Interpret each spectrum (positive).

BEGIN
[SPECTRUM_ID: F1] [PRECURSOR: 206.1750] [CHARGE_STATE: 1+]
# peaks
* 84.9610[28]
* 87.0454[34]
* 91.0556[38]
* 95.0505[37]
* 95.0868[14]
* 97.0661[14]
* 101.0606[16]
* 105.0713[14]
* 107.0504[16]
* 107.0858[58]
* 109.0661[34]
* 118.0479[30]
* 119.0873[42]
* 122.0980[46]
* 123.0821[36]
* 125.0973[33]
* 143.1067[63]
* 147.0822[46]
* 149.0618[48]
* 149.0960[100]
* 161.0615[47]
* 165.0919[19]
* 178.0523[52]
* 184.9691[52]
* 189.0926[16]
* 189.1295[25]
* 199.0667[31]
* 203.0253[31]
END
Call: Fragment formulas: 143.1067 C8H15O2+, 107.0858 C8H11+, 101.0606 C5H9O2+. Likely formula C10H20O3 ([M+NH4]+, ion C10H24NO3+). Some main peaks are unassigned, so the spectrum may be mixed. Observed at 0.9 min.

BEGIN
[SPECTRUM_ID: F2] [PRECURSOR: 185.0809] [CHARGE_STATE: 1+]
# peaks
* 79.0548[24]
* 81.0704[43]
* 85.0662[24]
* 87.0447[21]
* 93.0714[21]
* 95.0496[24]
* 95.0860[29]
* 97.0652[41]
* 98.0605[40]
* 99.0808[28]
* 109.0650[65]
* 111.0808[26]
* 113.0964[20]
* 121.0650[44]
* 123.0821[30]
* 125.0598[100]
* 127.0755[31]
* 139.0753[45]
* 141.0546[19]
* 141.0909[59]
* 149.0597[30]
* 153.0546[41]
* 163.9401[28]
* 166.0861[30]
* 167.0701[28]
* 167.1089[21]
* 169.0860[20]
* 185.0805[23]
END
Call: Precursor loses CO2 to 141.0909, CH2O2 to 139.0753, C2H4O2 to 125.0598, CH2O2 + H2O to 121.0650. Peaks explained: 141.0909 C8H13O2+, 125.0598 C7H9O2+, 109.0650 C7H9O+. Likely formula C9H12O4 ([M+H]+, ion C9H13O4+). Observed at 0.8 min.

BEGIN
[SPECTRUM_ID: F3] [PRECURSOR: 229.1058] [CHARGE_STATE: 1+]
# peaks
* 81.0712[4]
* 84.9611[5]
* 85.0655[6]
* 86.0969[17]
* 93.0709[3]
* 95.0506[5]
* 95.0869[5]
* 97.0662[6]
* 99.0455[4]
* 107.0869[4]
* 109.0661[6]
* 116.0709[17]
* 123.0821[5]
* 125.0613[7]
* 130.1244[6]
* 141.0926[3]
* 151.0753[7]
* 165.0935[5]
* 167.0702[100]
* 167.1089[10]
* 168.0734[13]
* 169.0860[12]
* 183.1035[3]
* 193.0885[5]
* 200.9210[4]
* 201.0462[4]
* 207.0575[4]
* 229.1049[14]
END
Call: Precursor loses C2H4O2 to 169.0860. By mass alone: 86.0969 C5H12N+, 85.0655 C5H9O+. Possible markers: 86.0969 (leucine or isoleucine immonium). No formula scored well. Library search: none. Observed at 0.8 min.

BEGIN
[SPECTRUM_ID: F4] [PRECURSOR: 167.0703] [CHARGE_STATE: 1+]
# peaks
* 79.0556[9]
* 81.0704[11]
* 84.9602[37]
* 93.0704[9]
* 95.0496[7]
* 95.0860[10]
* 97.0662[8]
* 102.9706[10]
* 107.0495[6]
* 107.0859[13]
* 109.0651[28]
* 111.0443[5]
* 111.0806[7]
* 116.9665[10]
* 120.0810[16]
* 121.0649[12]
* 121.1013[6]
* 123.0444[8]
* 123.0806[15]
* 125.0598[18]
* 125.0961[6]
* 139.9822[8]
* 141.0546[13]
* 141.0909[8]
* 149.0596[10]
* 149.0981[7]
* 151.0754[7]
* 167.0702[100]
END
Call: Precursor loses H2O to 149.0596, C2H2O to 125.0598, CH2O2 to 121.0649, C3H2O3 to 81.0704. By mass alone: 141.0546 C7H9O3+, 125.0598 C7H9O2+, 121.0649 C8H9O+, 109.0651 C7H9O+, 107.0859 C8H11+, 95.0860 C7H11+, 93.0704 C7H9+, 81.0704 C6H9+. No formula scored well. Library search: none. Observed at 0.8 min.

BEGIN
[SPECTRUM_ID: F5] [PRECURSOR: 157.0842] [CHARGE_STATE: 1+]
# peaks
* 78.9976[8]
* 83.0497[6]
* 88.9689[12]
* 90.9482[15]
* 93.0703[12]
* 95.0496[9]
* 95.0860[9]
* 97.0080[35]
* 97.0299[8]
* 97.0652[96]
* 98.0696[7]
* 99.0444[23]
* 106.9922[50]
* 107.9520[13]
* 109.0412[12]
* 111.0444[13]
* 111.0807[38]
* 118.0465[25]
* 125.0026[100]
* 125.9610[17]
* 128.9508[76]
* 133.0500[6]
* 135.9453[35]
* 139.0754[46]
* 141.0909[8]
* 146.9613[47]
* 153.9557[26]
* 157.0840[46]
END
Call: Ion formula probably C6H14NaO3+. The call may need more than this one scan. Some main peaks are unassigned, so the spectrum may be mixed. Observed at 0.9 min.

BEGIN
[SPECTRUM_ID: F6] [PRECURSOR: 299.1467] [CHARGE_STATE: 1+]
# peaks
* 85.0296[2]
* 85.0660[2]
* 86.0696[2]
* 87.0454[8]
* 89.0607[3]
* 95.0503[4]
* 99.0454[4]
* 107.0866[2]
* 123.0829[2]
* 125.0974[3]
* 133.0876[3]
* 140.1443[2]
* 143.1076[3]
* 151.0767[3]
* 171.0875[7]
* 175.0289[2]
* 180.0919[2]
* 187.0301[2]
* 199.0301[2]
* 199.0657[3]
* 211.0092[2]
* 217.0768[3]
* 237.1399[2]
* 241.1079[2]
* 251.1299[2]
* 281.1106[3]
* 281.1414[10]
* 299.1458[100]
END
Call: Ion formula probably C13H24NaO6+. This scan alone may not settle the call. Observed at 1.0 min.

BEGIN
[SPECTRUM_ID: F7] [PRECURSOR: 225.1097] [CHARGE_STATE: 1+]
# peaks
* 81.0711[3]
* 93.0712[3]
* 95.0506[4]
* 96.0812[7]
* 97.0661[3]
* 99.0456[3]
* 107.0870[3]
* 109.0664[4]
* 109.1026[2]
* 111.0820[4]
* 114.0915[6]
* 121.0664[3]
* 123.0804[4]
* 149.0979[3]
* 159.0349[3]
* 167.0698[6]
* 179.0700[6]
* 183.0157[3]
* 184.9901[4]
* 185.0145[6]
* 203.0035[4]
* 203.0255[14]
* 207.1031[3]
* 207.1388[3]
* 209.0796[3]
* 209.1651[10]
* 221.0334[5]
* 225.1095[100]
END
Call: Ion formula probably C10H18NaO4+. Observed at 0.9 min.

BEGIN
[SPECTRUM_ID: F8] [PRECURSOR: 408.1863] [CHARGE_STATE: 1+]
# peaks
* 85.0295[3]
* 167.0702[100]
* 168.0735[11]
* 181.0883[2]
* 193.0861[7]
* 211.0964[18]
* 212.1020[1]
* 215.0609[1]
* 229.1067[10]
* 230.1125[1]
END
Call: Assigned ions: 229.1067 C11H17O5+, 211.0964 C11H15O4+, 167.0702 C9H11O3+. Tentatively COc1cc(CC(O)CO)cc(OC)c1OC1OC(CO)C(O)C(O)C1O or a related isomer (C17H26O10, [M+NH4]+). Observed at 0.8 min.
Ranked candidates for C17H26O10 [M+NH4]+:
  COc1cc(CC(O)CO)cc(OC)c1OC1OC(CO)C(O)C(O)C1O, p=0.53
  Todatriol glucoside, COc1cc(CC(O)COC2OC(CO)C(O)C(O)C2O)cc(O)c1OC, p=0.10
  COc1cc(CC(O)COC2OC(CO)C(O)C(O)C2O)cc(OC)c1O, p=0.06
  something else, p=0.31

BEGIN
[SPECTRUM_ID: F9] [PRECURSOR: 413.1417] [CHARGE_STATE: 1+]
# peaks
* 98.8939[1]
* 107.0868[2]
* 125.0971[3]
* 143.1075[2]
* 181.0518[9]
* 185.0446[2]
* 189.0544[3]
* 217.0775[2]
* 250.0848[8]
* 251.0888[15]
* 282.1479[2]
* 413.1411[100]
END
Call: Precursor loses C6H10O5 to 251.0888. Likely formula C17H26O10 ([M+Na]+, ion C17H26NaO10+). This scan alone may not settle the call. Observed at 0.9 min.
Ranked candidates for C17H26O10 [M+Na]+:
  COc1cc(CC(O)CO)cc(OC)c1OC1OC(CO)C(O)C(O)C1O, p=0.43
  something else, p=0.57

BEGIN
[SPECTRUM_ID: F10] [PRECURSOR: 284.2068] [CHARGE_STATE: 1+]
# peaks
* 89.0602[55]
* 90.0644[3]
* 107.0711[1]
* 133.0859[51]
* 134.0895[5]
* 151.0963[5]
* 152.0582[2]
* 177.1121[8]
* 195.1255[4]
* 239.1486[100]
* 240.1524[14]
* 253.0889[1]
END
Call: Precursor loses C2H7N to 239.1486. Main product ions: 239.1486 C10H23O6+, 133.0859 C6H13O3+, 89.0602 C4H9O2+. [M+NH4]+ of C12H26O6; best candidate, uncertain: 3,6,9,12,15-Pentaoxaheptadecan-1-ol, CCOCCOCCOCCOCCOCCO. Observed at 0.9 min.
Ranked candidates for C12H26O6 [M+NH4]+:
  3,6,9,12,15-Pentaoxaheptadecan-1-ol, CCOCCOCCOCCOCCOCCO, p=0.55
  something else, p=0.45

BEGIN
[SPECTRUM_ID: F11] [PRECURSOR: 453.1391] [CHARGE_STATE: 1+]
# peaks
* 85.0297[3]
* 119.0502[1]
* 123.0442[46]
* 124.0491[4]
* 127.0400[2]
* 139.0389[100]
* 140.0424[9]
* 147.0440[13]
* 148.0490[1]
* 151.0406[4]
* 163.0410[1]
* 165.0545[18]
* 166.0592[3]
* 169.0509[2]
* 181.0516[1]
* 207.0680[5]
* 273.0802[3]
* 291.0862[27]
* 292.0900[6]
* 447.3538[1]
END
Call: Precursor loses C6H10O5 to 291.0862. Peaks explained: 291.0862 C15H15O6+, 165.0545 C9H9O3+, 147.0440 C9H7O2+, 139.0389 C7H7O3+, 123.0442 C7H7O2+. Tentatively Catechin 7-O-glucopyranoside, OCC1OC(Oc2cc(O)c3c(c2)OC(c2ccc(O)c(O)c2)C(O)C3)C(O)C(O)C1O or a related isomer (C21H24O11, [M+H]+). Observed at 1.0 min.
Ranked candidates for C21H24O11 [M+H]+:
  Catechin 7-O-glucopyranoside, OCC1OC(Oc2cc(O)c3c(c2)OC(c2ccc(O)c(O)c2)C(O)C3)C(O)C(O)C1O, p=0.50
  Catechin-5-O-glucoside, OCC1OC(Oc2cc(O)cc3c2CC(O)C(c2ccc(O)c(O)c2)O3)C(O)C(O)C1O, p=0.17
  Catechin 4'-O-glucopyranoside, OCC1OC(Oc2ccc(C3Oc4cc(O)cc(O)c4CC3O)cc2O)C(O)C(O)C1O, p=0.07
  Catechin 3'-glucoside, OCC1OC(Oc2cc(C3Oc4cc(O)cc(O)c4CC3O)ccc2O)C(O)C(O)C1O, p=0.05
  something else, p=0.21

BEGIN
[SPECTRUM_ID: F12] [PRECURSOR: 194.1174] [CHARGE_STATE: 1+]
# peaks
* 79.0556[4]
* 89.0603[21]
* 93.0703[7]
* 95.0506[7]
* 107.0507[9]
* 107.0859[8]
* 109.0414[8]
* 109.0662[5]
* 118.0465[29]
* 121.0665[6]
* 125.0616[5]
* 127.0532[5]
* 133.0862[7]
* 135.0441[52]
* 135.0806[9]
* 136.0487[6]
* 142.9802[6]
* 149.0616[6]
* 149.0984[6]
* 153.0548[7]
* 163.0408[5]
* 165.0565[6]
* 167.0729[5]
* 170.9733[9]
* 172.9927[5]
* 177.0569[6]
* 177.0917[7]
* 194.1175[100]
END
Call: Precursor loses NH3 to 177.0917, C3H9N to 135.0441. Main product ions: 177.0917 C11H13O2+, 135.0441 C8H7O2+, 107.0859 C8H11+, 93.0703 C7H9+. The ion is C11H16NO2+. Observed at 0.9 min.

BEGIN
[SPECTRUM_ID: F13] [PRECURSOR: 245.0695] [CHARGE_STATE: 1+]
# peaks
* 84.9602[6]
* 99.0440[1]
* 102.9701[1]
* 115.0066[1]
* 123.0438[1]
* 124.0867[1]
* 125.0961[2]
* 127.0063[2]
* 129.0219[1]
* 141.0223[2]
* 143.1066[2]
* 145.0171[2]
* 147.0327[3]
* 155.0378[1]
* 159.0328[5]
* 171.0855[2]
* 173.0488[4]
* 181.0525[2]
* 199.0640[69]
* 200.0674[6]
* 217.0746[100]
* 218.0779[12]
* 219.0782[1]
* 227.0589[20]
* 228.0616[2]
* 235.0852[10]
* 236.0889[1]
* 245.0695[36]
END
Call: Likely metal adduct ion. Observed at 1.0 min.

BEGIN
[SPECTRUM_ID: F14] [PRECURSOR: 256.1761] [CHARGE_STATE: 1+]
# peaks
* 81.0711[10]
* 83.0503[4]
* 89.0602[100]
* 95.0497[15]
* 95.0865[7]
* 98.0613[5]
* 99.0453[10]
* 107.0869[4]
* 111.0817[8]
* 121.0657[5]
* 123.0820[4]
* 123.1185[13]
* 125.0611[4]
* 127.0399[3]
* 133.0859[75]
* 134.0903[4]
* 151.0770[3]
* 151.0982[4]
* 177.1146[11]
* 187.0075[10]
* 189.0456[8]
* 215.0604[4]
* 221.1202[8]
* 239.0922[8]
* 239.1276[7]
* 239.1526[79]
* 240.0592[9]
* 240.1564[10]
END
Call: Ion formula probably C10H26NO6+. This scan alone may not settle the call. Observed at 0.9 min.
Ranked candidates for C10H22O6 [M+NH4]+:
  pentaethylene glycol, OCCOCCOCCOCCOCCO, p=0.14
  something else, p=0.86

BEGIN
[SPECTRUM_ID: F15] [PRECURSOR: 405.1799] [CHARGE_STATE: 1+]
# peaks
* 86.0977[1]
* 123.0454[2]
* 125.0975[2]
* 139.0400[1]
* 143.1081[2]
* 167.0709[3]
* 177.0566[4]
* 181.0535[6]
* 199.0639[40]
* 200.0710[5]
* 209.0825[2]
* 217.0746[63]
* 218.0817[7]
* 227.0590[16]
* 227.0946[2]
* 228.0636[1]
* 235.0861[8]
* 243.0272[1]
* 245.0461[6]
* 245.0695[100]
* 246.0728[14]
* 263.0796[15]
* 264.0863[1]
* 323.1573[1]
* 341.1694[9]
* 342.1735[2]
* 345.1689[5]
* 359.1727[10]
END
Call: Candidate ion formulas, none certain: C16H29N4O6S+ (86% of fragment height). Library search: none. Observed at 0.9 min.

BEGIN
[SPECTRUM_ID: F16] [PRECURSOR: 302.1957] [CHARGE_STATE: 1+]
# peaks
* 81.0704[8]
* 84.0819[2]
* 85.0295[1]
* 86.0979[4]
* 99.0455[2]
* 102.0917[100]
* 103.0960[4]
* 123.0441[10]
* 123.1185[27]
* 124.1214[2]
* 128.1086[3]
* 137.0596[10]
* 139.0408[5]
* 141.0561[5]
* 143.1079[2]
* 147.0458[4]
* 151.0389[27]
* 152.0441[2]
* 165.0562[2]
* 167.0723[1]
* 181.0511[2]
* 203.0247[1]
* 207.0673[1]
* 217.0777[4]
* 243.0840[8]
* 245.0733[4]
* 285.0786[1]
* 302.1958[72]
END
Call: [M+H]+ of C15H27NO5; best candidate, uncertain: CC1(C)CC(OC(=O)CCC(=O)O)CC(C)(C)N1CCO. This scan alone may not settle the call. Observed at 0.9 min.
Ranked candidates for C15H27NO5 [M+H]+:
  CC1(C)CC(OC(=O)CCC(=O)O)CC(C)(C)N1CCO, p=0.60
  CC1(C)CC(O)CC(C)(C)N1CCOC(=O)CCC(=O)O, p=0.04
  CCON1C(C)(C)CC(OC(=O)CCC(=O)O)CC1(C)C, p=0.03
  CC(O)N1C(C)(C)CC(OC(=O)CCC(=O)O)CC1(C)C, p=0.03
  something else, p=0.30

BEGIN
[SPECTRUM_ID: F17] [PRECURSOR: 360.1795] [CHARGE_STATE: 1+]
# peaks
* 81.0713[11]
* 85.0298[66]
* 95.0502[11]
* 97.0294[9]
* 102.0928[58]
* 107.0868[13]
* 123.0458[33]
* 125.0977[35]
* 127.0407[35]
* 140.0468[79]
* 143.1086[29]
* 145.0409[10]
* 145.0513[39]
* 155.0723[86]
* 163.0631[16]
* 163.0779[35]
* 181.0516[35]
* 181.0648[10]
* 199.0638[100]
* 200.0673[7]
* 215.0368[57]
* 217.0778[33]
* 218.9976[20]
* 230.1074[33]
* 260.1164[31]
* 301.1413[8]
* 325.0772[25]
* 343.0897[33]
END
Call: Ion formula probably C20H26NO5+. This scan alone may not settle the call. Observed at 0.9 min.

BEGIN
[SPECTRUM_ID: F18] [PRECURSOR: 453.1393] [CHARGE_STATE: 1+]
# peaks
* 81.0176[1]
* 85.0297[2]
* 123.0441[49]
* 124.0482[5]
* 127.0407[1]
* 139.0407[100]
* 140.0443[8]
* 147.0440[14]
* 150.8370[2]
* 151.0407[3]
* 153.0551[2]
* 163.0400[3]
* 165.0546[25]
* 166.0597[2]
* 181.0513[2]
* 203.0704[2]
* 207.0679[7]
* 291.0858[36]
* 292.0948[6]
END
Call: Precursor loses C6H10O5 to 291.0858. Fragment formulas: 291.0858 C15H15O6+, 165.0546 C9H9O3+, 123.0441 C7H7O2+. The ion is C21H25O11+. Likely class: Flavonoids. Observed at 0.9 min.

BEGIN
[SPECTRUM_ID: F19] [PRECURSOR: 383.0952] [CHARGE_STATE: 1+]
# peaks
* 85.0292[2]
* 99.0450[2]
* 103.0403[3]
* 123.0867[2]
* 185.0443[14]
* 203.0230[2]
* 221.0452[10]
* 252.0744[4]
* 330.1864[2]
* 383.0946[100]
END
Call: Tentatively COc1cc(C(=O)OC2OC(CO)C(O)C(O)C2O)cc(O)c1OC or a related isomer (C15H20O10, [M+Na]+). This scan alone may not settle the call. Observed at 0.9 min.

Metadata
Listed for the study as a whole: Homo sapiens, environmental samples
Instrument: Orbitrap (Q-Exactive)
Preparation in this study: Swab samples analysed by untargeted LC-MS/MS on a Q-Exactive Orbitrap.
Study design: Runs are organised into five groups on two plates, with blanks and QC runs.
Material: swab
MassIVE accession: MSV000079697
